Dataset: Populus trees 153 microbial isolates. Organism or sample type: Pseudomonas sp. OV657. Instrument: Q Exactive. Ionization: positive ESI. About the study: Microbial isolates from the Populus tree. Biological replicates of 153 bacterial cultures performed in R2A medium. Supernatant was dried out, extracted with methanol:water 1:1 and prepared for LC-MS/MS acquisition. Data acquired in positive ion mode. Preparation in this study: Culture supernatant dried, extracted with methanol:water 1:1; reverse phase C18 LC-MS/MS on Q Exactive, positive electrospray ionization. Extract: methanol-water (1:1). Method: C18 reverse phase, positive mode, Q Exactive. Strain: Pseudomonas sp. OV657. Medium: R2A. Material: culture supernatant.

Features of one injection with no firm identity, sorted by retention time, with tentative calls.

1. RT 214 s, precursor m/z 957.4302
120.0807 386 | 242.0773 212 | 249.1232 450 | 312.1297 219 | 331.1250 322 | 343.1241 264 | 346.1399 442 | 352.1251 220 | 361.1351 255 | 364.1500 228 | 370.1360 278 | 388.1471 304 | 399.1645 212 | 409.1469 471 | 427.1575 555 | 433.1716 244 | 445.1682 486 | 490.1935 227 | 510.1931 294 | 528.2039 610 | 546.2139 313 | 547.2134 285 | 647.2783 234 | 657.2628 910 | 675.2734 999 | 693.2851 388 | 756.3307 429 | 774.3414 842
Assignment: Fragments with one fitting formula: 120.0807 C8H10N+.

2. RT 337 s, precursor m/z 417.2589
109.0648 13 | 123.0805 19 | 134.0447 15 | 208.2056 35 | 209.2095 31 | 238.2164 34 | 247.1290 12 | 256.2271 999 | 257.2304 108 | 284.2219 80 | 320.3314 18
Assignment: Best ion formula, uncertain: C20H37N2O7+. Another ion of the same compound would help confirm this. Estimated probability 0.69.
Peak assignments: 256.2271 = C15H30NO2+ | 284.2219 = C16H30NO3+

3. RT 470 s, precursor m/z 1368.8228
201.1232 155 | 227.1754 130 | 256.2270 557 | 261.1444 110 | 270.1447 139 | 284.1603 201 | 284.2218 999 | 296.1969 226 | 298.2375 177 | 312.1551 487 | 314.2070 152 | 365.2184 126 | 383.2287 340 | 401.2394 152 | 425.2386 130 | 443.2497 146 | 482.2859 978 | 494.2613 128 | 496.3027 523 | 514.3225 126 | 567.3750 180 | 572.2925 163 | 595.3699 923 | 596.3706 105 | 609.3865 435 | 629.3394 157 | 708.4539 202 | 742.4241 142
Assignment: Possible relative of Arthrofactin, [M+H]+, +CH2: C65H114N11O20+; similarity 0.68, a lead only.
